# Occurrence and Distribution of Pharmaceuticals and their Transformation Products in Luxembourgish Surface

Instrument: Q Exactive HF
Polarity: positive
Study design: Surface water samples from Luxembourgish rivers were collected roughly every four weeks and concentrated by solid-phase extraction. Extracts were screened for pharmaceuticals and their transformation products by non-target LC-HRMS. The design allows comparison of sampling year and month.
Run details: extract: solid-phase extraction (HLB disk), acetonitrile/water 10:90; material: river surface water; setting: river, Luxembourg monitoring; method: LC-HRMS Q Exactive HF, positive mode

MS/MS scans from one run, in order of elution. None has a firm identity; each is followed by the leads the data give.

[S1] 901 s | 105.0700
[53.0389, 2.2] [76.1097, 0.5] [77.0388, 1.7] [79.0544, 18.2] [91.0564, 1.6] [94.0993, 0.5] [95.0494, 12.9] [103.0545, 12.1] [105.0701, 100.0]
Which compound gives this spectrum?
The ion is C8H9+.

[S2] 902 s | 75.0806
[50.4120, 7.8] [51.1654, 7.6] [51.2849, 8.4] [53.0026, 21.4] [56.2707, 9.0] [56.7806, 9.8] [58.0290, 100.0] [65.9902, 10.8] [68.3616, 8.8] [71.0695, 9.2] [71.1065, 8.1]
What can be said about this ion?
Tentative composition C4H11O+. This scan alone may not settle the call.

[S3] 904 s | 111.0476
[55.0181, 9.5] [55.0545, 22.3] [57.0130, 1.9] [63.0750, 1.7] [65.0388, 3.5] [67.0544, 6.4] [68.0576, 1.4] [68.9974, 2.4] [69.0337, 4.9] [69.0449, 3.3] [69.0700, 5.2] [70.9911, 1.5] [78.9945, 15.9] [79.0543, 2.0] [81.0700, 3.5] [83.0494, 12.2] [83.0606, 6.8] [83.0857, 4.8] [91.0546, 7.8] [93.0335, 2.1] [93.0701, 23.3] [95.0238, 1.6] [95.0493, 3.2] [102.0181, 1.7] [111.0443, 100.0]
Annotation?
No confident match or formula.

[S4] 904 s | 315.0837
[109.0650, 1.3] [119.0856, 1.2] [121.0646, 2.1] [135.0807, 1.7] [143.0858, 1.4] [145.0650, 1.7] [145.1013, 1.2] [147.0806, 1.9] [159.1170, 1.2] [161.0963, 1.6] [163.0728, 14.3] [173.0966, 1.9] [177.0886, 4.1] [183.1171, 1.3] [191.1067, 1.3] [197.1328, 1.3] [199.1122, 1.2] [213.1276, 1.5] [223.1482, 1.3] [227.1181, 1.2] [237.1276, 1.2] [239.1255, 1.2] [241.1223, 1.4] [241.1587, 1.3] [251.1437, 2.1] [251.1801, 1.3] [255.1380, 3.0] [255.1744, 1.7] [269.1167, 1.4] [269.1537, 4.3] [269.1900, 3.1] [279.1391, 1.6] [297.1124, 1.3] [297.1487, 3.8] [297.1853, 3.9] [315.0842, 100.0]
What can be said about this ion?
Tentative composition C15H16NaO6+.

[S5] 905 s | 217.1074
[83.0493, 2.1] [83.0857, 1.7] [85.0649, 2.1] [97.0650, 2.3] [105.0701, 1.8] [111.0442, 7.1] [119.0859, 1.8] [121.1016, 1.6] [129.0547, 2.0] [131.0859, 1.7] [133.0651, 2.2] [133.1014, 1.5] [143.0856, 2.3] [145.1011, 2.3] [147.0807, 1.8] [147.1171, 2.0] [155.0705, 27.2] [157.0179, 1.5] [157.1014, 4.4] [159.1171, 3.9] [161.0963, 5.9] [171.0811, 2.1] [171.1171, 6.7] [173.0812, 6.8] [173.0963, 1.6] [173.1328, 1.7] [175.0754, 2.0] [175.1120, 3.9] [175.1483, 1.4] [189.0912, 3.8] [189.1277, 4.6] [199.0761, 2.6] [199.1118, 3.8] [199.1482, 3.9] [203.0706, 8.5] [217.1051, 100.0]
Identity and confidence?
Low-mass fragments fit 173.0812 C8H13O4+, 155.0705 C8H11O3+, 147.1171 C11H15+, 129.0547 C6H9O3+, 111.0442 C6H7O2+, 97.0650 C6H9O+, 85.0649 C5H9O+, 83.0857 C6H11+, 83.0493 C5H7O+.

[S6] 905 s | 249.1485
[59.0495, 13.3] [C3H7O+] [107.0857, 8.7] [C8H11+] [119.0858, 13.5] [C9H11+] [120.0446, 15.1] [121.1015, 8.5] [C9H13+] [123.0807, 7.8] [C8H11O+] [133.1013, 13.2] [C10H13+] [145.1013, 8.0] [C11H13+] [147.1172, 9.2] [C11H15+] [149.0965, 6.2] [C10H13O+] [159.1173, 6.4] [C12H15+] [161.0964, 24.3] [C11H13O+] [161.1325, 9.9] [C12H17+] [165.0662, 20.9] [165.1279, 7.9] [C11H17O+] [171.1170, 10.6] [C13H15+] [175.0759, 7.5] [C11H11O2+] [175.1121, 15.0] [C12H15O+] [175.1485, 8.2] [C13H19+] [185.1327, 10.1] [C14H17+] [189.0917, 6.5] [C12H13O2+] [189.1277, 24.0] [C13H17O+] [189.1643, 9.6] [191.1070, 8.3] [C12H15O2+] [191.1434, 9.1] [C13H19O+] [203.1071, 12.4] [C13H15O2+] [203.1435, 27.4] [C14H19O+] [205.1591, 7.1] [C14H21O+] [207.1387, 6.8] [C13H19O2+] [213.1278, 7.6] [C15H17O+] [217.0320, 8.9] [221.1543, 6.2] [C14H21O2+] [231.1024, 15.5] [231.1385, 30.2] [C15H19O2+] [231.1746, 64.7] [249.1485, 100.0] [C15H21O3+ precursor]
What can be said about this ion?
Likely formula C15H20O3 ([M+H]+, ion C15H21O3+). Estimated probability 0.93.

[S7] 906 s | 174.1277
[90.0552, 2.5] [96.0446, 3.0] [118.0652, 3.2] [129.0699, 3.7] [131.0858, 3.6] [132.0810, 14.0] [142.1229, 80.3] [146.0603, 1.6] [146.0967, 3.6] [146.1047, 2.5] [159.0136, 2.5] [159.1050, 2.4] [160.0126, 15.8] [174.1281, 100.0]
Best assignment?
Tentative composition C12H16N+.

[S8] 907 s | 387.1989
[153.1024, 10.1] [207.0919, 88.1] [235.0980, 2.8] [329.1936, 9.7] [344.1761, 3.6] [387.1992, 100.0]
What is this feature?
The ion is C17H32NaO8+. This ion alone may not settle the call.

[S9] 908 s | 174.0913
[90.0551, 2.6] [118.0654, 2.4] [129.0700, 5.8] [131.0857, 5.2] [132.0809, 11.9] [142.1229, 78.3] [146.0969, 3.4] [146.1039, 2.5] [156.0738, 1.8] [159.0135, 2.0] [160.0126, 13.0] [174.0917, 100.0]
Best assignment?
The ion is C11H12NO+.

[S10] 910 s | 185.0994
[62.9901, 6.7] [CH3OS+] [81.0701, 4.3] [C6H9+] [91.0214, 1.8] [93.0701, 5.5] [C7H9+] [95.0856, 3.1] [107.0856, 3.8] [C8H11+] [109.1014, 2.3] [111.0806, 1.9] [123.1170, 79.2] [C9H15+] [129.0699, 6.2] [135.1170, 40.5] [C10H15+] [139.0027, 1.9] [142.0779, 4.2] [143.0857, 10.5] [156.0938, 1.7] [157.0649, 2.0] [157.1015, 19.0] [167.0857, 3.3] [170.1092, 7.5] [185.0994, 100.0] [C10H17OS+ precursor]
What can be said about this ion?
Likely formula C10H16OS ([M+H]+, ion C10H17OS+). Estimated probability 0.74.
Chance of each structure for C10H16OS [M+H]+: CC1(C)C2CCC13CSOC3C2 (in silico) (5%); 6,6-dimethyl-2-(sulfinylmethyl)bicyclo[3.1.1]heptane, CC1(C)C2CCC(C=S=O)C1C2 (4%); 1,3,3-trimethyl-2-sulfinylbicyclo[2.2.1]heptane, CC12CCC(C1)C(C)(C)C2=S=O (3%); not listed (88%)

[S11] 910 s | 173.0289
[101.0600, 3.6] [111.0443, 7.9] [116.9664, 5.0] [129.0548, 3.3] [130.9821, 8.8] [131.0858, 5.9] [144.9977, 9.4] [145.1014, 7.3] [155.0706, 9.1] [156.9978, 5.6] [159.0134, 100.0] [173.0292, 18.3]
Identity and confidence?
Low-mass fragments fit 111.0443 C6H7O2+.

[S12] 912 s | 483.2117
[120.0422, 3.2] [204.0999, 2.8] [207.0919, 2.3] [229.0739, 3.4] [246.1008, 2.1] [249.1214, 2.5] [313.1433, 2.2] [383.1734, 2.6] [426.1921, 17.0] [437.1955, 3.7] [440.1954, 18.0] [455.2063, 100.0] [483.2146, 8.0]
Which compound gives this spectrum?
Likely formula C25H28N6O3 ([M+Na]+, ion C25H28N6NaO3+).

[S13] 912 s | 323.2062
[59.0494, 100.0] [C3H7O+] [83.0494, 7.4] [C5H7O+] [95.0858, 5.9] [C7H11+] [103.0754, 18.2] [C5H11O2+] [107.0858, 8.3] [C8H11+] [109.0650, 7.3] [C7H9O+] [109.1014, 6.1] [C8H13+] [121.1016, 8.0] [C9H13+] [123.0808, 9.0] [C8H11O+] [125.0602, 7.0] [C7H9O2+] [131.0705, 45.7] [C6H11O3+] [135.0808, 7.9] [C9H11O+] [147.1174, 6.5] [C11H15+] [149.0967, 9.1] [C10H13O+] [151.0754, 6.8] [C9H11O2+] [157.1018, 7.0] [C12H13+] [163.1123, 6.5] [C11H15O+] [171.1170, 7.2] [C13H15+] [179.1070, 7.7] [189.1283, 7.0] [C13H17O+] [203.1072, 5.9] [217.1228, 7.5] [231.1384, 6.9] [245.1531, 7.8] [259.1334, 7.7] [259.1690, 9.3] [263.1446, 6.1] [277.1440, 7.5] [277.1583, 7.1] [287.1653, 8.9] [291.1581, 6.0] [305.1193, 9.8] [305.1372, 15.5] [305.1551, 7.5] [305.1744, 9.6] [323.2021, 13.3]
What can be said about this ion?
Likely formula C15H30O7 ([M+H]+, ion C15H31O7+). This scan alone may not settle the call. Estimated probability 0.89.
Chance of each structure for C15H30O7 [M+H]+: CC(O)COC(C)COC(C)COC(C)COC(C)C(=O)O (in silico) (15%); CC(O)COC(C)COC(C)COC(C)COCCC(=O)O (3%); not listed (82%)

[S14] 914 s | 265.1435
[59.0494, 9.7] [C3H7O+] [93.0702, 8.9] [C7H9+] [95.0859, 9.4] [C7H11+] [107.0859, 10.4] [C8H11+] [119.0858, 10.3] [C9H11+] [121.1014, 10.4] [C9H13+] [126.0916, 15.3] [133.1015, 10.4] [C10H13+] [135.0807, 10.5] [C9H11O+] [135.1172, 8.7] [C10H15+] [140.0708, 13.8] [145.1014, 11.8] [C11H13+] [149.0963, 10.0] [C10H13O+] [159.0810, 9.2] [C11H11O+] [159.1173, 16.1] [C12H15+] [163.0755, 8.9] [C10H11O2+] [163.1120, 14.6] [C11H15O+] [173.0964, 32.9] [C12H13O+] [173.1329, 9.5] [C13H17+] [175.1123, 12.0] [C12H15O+] [187.1121, 18.4] [C13H15O+] [191.1435, 12.5] [C13H19O+] [201.1275, 27.4] [C14H17O+] [205.0863, 9.9] [C12H13O3+] [205.1229, 23.3] [C13H17O2+] [205.1590, 18.7] [219.1385, 32.4] [C14H19O2+] [220.1777, 10.3] [223.1126, 10.1] [223.1461, 18.7] [229.1229, 11.7] [C15H17O2+] [229.1593, 8.8] [247.1330, 36.2] [C15H19O3+] [247.1473, 9.4] [247.1696, 26.1] [265.1423, 100.0] [C15H21O4+ precursor]
What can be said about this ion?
Tentatively CC(C(=O)O)=C1CCC2(C)CCC(=O)C(C)C2C1=O (C15H20O4, [M+H]+). Estimated probability 0.52.
Chance of each structure for C15H20O4 [M+H]+: CC(C(=O)O)=C1CCC2(C)CCC(=O)C(C)C2C1=O (52%); CC1CCC=C2CC34OC(=O)C(C)C3(O4)C(O)C21C (11%); judaicin (eudesmane naphthofuran), CC1C(=O)OC2C1CCC1(C)C(=O)C=CC(C)(O)C21 (5%); not listed (32%)

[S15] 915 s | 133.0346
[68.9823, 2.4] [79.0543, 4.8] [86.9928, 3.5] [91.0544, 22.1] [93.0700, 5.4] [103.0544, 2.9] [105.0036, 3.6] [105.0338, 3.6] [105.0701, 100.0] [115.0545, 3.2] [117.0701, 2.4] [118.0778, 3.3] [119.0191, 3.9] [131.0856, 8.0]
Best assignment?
No confident match or formula.

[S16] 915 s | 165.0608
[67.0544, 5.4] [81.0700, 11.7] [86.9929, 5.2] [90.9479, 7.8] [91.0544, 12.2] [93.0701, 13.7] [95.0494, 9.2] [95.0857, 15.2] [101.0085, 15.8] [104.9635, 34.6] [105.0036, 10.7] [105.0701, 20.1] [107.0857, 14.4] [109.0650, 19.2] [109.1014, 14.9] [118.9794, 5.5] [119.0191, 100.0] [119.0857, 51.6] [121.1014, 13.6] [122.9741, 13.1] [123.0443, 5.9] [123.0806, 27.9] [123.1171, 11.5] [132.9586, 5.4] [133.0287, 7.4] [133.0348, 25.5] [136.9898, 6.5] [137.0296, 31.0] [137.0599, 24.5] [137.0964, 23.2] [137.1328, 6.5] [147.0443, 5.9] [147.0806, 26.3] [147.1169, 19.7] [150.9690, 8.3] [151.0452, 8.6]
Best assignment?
Likely magnesium adduct ion: MgC4H13O5+. Estimated probability 0.79.
